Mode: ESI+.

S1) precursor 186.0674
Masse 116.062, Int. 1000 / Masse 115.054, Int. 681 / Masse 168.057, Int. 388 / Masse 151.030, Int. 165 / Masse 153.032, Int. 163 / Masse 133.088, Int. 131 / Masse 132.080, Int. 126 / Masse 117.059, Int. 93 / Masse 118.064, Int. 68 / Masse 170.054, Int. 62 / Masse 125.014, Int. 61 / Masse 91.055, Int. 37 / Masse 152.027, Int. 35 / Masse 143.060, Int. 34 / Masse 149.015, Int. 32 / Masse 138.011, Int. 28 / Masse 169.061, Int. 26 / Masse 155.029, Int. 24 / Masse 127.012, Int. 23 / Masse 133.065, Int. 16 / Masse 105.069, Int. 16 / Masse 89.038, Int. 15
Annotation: Ion formula probably C9H13ClNO+. Class: Benzene and substituted derivatives. Possibly formed in the source. Confidence 0.90. Observed at 3.8 min.
Fragment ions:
- m/z 125.014 C7H6Cl+ (loss of C2H7NO)
- m/z 132.080 C9H10N+ (loss of H3ClO)
- m/z 151.030 C9H8Cl+ (loss of H2O + NH3)
- m/z 168.057 C9H11ClN+ (loss of H2O)

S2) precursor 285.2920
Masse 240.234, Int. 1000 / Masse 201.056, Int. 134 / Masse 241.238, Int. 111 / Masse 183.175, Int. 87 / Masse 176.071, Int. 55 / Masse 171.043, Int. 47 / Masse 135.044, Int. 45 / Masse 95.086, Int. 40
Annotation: Likely N-[3-(Dimethylamino)propyl]dodecanamide, CCCCCCCCCCCC(=O)NCCCN(C)C or a close isomer (C17H36N2O, [M+H]+). Class: Fatty Acyls. Confidence 0.88. Observed at 5.6 min.
Fragment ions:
- m/z 183.175 C12H23O+
- m/z 240.234 C15H30NO+ (loss of C2H7N)
Possible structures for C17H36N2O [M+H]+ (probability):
- N-[3-(Dimethylamino)propyl]dodecanamide, CCCCCCCCCCCC(=O)NCCCN(C)C, p=0.88
- something else, p=0.12

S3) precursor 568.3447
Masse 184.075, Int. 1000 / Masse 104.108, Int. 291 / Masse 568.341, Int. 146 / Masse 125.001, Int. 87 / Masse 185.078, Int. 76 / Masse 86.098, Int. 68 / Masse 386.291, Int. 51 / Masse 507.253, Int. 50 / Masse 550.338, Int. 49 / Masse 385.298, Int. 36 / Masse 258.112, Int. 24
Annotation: Tentatively the lipid LPC 22:6 (C30H50NO7P, [M+H]+). Confidence 0.54. Observed at 6.5 min.
Fragment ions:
- m/z 86.098 C5H12N+
- m/z 104.108 C5H14NO+
- m/z 125.001 C2H6O4P+
- m/z 568.341 precursor

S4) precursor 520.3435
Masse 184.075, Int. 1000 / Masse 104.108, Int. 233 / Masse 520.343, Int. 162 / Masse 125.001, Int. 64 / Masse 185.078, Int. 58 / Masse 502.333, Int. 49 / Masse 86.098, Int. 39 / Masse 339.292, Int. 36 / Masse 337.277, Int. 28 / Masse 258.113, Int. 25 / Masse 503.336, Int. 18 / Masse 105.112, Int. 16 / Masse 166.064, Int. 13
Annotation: C26H51NO7P+; most likely C26H50NO7P as [M+H]+. No structure assigned. Class: Glycerophospholipids. Confidence 0.98. Observed at 6.4 min.
Fragment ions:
- m/z 104.108 C5H14NO+
- m/z 125.001 C2H6O4P+
- m/z 502.333 C26H49NO6P+ (loss of H2O)
- m/z 520.343 precursor

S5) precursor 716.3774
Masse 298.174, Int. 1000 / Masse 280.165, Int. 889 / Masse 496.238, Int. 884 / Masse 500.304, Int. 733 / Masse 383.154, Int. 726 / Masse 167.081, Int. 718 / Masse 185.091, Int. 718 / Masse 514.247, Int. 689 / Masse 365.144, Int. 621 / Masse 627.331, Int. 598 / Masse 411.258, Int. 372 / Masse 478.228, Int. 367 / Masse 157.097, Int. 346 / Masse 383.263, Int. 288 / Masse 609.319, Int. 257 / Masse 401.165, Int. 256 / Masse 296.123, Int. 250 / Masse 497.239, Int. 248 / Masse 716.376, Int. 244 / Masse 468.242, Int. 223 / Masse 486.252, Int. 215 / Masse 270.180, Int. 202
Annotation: C31H54N7O12+; most likely C31H53N7O12 as [M+H]+. No structure assigned. Confidence 0.82. Observed at 3.4 min.
Fragment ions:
- m/z 157.097 C7H13N2O2+
- m/z 167.081 C8H11N2O2+
- m/z 185.091 C8H13N2O3+
- m/z 280.165 C14H22N3O3+
- m/z 627.331 C28H47N6O10+ (loss of C3H7NO2)
- m/z 716.376 precursor

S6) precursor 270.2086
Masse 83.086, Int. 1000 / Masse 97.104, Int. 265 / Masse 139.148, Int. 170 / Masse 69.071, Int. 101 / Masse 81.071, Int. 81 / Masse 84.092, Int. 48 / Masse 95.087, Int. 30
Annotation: Ion formula probably C15H28NO3+. A better scan would help confirm this. Confidence 0.70. Observed at 5.8 min.
Fragment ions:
- m/z 69.071 C5H9+
- m/z 81.071 C6H9+
- m/z 83.086 C6H11+
- m/z 139.148 C10H19+

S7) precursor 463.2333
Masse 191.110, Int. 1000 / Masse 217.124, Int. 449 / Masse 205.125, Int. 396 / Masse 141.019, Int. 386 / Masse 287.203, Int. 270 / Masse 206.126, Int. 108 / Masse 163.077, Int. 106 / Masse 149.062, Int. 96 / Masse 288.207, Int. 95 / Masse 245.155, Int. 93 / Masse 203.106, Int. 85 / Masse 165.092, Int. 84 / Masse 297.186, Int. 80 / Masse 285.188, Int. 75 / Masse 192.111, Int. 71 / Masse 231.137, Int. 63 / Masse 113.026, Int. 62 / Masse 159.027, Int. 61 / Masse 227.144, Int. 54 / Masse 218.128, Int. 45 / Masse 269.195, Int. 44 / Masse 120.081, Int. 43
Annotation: Ion formula C25H35O8+; adduct and structure open. Much of the strong signal is not assigned to this ion. Observed at 5.6 min.

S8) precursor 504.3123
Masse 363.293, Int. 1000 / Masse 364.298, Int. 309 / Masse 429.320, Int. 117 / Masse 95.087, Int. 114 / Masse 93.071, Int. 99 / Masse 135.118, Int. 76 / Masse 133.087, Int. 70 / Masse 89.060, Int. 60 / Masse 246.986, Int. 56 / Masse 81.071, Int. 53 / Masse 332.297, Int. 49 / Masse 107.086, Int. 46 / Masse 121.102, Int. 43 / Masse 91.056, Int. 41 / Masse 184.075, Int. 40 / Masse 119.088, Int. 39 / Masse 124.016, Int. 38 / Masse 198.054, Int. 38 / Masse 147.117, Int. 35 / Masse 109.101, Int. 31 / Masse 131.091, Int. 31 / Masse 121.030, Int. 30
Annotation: Ion formula probably C25H47NO7P+. A better scan would help confirm this. Confidence 0.90. Observed at 6.5 min.
Fragment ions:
- m/z 81.071 C6H9+
- m/z 93.071 C7H9+
- m/z 95.087 C7H11+
- m/z 107.086 C8H11+
- m/z 121.102 C9H13+
- m/z 135.118 C10H15+
- m/z 332.297 C22H38NO+
- m/z 363.293 C23H39O3+

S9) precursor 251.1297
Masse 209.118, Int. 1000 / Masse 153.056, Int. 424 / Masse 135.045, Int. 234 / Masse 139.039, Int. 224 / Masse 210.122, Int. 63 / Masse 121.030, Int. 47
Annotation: C14H19O4+; most likely C14H18O4 as [M+H]+. No structure assigned. Confidence 0.79. Observed at 5.6 min.
Fragment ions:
- m/z 121.030 C7H5O2+
- m/z 135.045 C8H7O2+
- m/z 139.039 C7H7O3+
- m/z 209.118 C12H17O3+ (loss of C2H2O)

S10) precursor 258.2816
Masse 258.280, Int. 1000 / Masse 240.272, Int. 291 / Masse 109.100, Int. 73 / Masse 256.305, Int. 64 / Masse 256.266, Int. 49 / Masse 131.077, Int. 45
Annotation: Ion formula probably C16H36NO+. A better scan would help confirm this. Observed at 6.4 min.

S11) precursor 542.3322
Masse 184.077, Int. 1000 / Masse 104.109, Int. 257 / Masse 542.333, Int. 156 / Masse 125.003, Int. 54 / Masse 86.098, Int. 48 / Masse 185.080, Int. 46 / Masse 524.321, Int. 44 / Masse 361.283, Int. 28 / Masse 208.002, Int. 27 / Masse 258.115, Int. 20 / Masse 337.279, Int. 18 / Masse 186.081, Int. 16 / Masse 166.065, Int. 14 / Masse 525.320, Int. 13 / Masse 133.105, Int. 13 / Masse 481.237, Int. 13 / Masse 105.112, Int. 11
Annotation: Probably LPC 20:5, C28H48NO7P, as [M+H]+. Confidence 0.83. Observed at 6.2 min.
Fragment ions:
- m/z 86.098 C5H12N+
- m/z 184.077 C12H10NO+

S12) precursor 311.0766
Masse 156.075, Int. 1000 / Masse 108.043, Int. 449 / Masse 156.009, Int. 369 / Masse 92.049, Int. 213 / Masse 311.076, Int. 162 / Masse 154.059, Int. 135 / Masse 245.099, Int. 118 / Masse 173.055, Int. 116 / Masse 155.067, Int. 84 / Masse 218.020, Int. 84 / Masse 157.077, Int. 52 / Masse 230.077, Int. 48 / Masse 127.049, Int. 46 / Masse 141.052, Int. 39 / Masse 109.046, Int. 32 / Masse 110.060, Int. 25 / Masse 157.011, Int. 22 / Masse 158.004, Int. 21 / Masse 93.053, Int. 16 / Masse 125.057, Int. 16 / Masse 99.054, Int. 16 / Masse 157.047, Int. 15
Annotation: [M+H]+ of C12H14N4O4S, probably Sulfadimethoxine, COc1cc(NS(=O)(=O)c2ccc(N)cc2)nc(OC)n1. Class: Benzene and substituted derivatives. Confidence 0.79. Observed at 4.1 min.
Fragment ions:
- m/z 92.049 C6H6N+ from *c1ccc(N)cc1
- m/z 108.043 C6H6NO+
- m/z 127.049 C5H7N2O2+
- m/z 154.059 C6H8N3O2+ from *Nc1cc(OC)nc(OC)n1
- m/z 156.075 C6H10N3O2+ from *Nc1cc(OC)nc(OC)n1
- m/z 173.055 C6H9N2O4+
Possible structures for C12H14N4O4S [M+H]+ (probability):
- Sulfadimethoxine, COc1cc(NS(=O)(=O)c2ccc(N)cc2)nc(OC)n1, p=0.79
- sulphamoprine, COc1cc(OC)nc(NS(=O)(=O)c2ccc(N)cc2)n1, p=0.09
- Sulfadoxine, COc1ncnc(NS(=O)(=O)c2ccc(N)cc2)c1OC, p=0.05
- something else, p=0.07

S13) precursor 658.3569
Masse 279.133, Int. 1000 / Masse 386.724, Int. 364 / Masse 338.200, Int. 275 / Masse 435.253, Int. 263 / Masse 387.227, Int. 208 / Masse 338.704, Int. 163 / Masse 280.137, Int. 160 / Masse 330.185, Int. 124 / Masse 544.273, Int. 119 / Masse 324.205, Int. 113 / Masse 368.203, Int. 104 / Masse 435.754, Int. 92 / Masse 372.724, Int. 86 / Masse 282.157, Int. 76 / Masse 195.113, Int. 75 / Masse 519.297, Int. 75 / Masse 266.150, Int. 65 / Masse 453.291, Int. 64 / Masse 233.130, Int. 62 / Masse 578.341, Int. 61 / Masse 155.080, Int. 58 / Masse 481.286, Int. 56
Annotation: Ion formula probably C32H48N7O8+. Confidence 0.67. Observed at 3.5 min.
Fragment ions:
- m/z 155.080 C7H11N2O2+
- m/z 195.113 C10H15N2O2+
- m/z 233.130 C13H17N2O2+
- m/z 266.150 C13H20N3O3+
- m/z 544.273 C27H38N5O7+

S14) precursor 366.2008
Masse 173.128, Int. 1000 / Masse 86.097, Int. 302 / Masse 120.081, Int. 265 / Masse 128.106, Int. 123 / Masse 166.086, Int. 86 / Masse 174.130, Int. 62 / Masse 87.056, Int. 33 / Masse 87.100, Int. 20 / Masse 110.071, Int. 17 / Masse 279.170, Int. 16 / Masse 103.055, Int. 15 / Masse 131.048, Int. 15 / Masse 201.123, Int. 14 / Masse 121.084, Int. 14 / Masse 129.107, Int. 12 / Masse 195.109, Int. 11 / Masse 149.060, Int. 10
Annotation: [M+H]+ of C18H27N3O5; a weak lead is Ser-Leu-Phe, CC(C)CC(NC(=O)C(N)CO)C(=O)NC(Cc1ccccc1)C(=O)O or something close to it. Class: Polypeptides. Confidence 0.53. Observed at 3.5 min.
Fragment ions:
- m/z 86.097 C5H12N+
- m/z 120.081 C8H10N+
- m/z 128.106 C7H14NO+
- m/z 166.086 C9H12NO2+
- m/z 173.128 C8H17N2O2+
Possible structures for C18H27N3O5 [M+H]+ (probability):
- Ser-Leu-Phe, CC(C)CC(NC(=O)C(N)CO)C(=O)NC(Cc1ccccc1)C(=O)O, p=0.26
- Ser-Ile-Phe, CCC(C)C(NC(=O)C(N)CO)C(=O)NC(Cc1ccccc1)C(=O)O, p=0.07
- something else, p=0.67

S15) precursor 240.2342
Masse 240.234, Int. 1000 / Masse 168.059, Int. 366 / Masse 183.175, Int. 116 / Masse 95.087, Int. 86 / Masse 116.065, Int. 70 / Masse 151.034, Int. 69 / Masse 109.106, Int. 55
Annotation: Ion formula probably C15H30NO+. A better scan would help confirm this. Observed at 5.4 min.

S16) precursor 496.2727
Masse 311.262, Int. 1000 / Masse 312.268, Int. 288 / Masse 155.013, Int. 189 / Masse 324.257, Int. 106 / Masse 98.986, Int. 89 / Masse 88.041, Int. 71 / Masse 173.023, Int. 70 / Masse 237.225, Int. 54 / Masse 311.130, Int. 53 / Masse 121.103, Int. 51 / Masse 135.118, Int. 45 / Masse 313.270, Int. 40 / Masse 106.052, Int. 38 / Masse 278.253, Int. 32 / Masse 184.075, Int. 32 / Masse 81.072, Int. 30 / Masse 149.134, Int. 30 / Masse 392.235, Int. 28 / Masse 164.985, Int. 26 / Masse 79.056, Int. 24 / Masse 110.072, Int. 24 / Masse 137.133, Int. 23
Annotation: Ion formula C22H43NO9P+; adduct and structure open. Observed at 6.1 min.

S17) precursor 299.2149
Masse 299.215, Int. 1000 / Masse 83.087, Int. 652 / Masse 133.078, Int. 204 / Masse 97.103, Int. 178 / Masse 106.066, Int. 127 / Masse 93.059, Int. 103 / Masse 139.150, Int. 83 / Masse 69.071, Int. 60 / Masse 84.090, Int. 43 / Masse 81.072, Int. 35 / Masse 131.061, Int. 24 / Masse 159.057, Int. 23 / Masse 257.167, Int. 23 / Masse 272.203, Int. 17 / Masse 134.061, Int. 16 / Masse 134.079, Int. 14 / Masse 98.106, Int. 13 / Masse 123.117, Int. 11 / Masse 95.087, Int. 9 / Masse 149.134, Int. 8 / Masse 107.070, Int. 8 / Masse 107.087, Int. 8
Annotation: Ion formula probably C19H27N2O+. A better scan would help confirm this. Confidence 0.64. Observed at 6.4 min.
Fragment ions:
- m/z 69.071 C5H9+
- m/z 81.072 C6H9+
- m/z 83.087 C6H11+
- m/z 97.103 C7H13+
- m/z 106.066 C7H8N+
- m/z 133.078 C8H9N2+
- m/z 139.150 C10H19+
- m/z 299.215 precursor
Possible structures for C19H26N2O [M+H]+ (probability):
- CC1CCC(C(C)C)C(C(=O)Nc2ccc(CC#N)cc2)C1, p=0.38
- something else, p=0.62

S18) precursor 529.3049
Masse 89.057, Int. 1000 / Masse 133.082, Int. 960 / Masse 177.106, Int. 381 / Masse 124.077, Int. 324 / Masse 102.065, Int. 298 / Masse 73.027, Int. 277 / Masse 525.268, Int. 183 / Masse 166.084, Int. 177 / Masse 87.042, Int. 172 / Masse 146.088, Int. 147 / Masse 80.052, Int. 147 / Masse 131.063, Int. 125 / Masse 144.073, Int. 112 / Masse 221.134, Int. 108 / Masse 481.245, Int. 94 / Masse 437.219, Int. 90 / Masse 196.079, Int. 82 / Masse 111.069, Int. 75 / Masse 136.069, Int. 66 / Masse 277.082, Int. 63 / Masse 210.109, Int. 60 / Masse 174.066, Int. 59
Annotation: Ion formula probably C28H41N4O6+. The call may need more than this one scan. Confidence 0.62. Observed at 5.2 min.
Fragment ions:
- m/z 102.065 C3H8N3O+
- m/z 124.077 C7H10NO+
- m/z 174.066 C9H8N3O+
- m/z 210.109 C6H16N3O5+
- m/z 221.134 C17H17+
- m/z 277.082 C13H13N2O5+
- m/z 481.245 C26H33N4O5+ (loss of C2H8O)

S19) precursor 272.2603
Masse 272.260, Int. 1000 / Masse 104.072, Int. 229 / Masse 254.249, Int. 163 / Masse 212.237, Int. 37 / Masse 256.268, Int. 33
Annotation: C16H34NO2+; most likely C16H33NO2 as [M+H]+. No structure assigned. Confidence 0.77. Observed at 5.7 min.
Fragment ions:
- m/z 104.072 C4H10NO2+
- m/z 212.237 C14H30N+ (loss of C2H4O2)
- m/z 254.249 C16H32NO+ (loss of H2O)
- m/z 272.260 precursor
Possible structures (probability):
- 2-(Dodecyldimethylammonio)acetate, CCCCCCCCCCCC[N+](C)(C)CC(=O)[O-] as [M+H]+, p=0.35
- Dodecyl methacrylate, C=C(C)C(=O)OCCCCCCCCCCCC as [M+NH4]+, p=0.04
- 3-dehydrohexadecasphinganine, CCCCCCCCCCCCCC(=O)C(N)CO as [M+H]+, p=0.03
- something else, p=0.58

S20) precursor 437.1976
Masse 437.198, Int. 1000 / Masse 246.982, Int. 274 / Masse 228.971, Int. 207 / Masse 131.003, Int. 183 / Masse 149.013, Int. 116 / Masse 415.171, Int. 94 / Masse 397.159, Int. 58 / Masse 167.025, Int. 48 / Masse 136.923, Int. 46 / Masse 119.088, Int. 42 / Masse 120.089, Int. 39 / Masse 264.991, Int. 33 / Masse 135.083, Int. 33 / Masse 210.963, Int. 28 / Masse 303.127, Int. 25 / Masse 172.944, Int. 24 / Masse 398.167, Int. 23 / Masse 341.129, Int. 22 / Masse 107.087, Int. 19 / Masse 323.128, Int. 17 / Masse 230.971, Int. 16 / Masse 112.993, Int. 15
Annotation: Ion formula probably C24H30NaO6+. A better scan would help confirm this. Observed at 5.9 min.

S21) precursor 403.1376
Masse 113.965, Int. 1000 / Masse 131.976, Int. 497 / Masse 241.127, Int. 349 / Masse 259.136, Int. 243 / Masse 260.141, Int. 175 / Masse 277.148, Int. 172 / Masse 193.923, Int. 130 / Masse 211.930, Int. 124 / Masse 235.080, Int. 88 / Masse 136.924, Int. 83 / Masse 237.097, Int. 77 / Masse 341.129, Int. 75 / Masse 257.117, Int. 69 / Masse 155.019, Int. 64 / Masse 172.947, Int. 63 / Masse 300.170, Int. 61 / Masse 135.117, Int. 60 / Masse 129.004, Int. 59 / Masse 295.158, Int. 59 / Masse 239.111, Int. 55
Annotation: Probably not a sample metabolite as such: iron adduct ion, FeC16H31N2O4S+. Confidence 0.83. Observed at 5.8 min.

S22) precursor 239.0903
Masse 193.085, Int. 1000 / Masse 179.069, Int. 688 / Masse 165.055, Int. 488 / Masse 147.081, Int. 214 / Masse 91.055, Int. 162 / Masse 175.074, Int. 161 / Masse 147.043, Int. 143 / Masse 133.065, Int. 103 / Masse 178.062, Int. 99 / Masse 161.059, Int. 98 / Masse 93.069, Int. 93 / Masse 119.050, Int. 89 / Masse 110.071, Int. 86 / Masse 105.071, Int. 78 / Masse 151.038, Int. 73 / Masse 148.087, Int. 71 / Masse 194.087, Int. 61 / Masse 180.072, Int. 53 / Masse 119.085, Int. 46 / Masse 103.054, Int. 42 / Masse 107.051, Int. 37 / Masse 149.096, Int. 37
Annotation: C12H15O5+; most likely C12H14O5 as [M+H]+. No structure assigned. Confidence 0.77. Observed at 3.5 min.
Fragment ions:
- m/z 91.055 C7H7+
- m/z 93.069 C7H9+
- m/z 103.054 C8H7+
- m/z 105.071 C8H9+
- m/z 119.050 C8H7O+
- m/z 119.085 C9H11+
- m/z 133.065 C9H9O+
- m/z 147.043 C9H7O2+ (loss of C3H8O3)
- m/z 147.081 C10H11O+ (loss of C2H4O4)
- m/z 151.038 C8H7O3+ (loss of C4H8O2)
- m/z 161.059 C10H9O2+ (loss of C2H6O3)
- m/z 165.055 C9H9O3+ (loss of C3H6O2)
- m/z 175.074 C11H11O2+ (loss of CH2O2 + H2O)
- m/z 179.069 C10H11O3+ (loss of C2H4O2)
- m/z 193.085 C11H13O3+ (loss of CH2O2)
Possible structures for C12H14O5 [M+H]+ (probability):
- 3-carboxy-4-methyl-5-propylene-2-furanpropanoic acid, CC=Cc1oc(CCC(=O)O)c(C(=O)O)c1C, p=0.40
- 3,4-dimethyl-5-carboxyethyl-2-furanacrylic acid, Cc1c(C=CC(=O)O)oc(CCC(=O)O)c1C, p=0.05
- something else, p=0.55

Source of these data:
Sample origin: Homo sapiens
MS platform: maXis
Study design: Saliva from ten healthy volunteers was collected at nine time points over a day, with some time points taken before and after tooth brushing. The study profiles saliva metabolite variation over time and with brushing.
Sample: extract: methanol; material: saliva; time: time point 2; treatment: after tooth brushing
Study: SEED - Saliva Metabolomics
MassIVE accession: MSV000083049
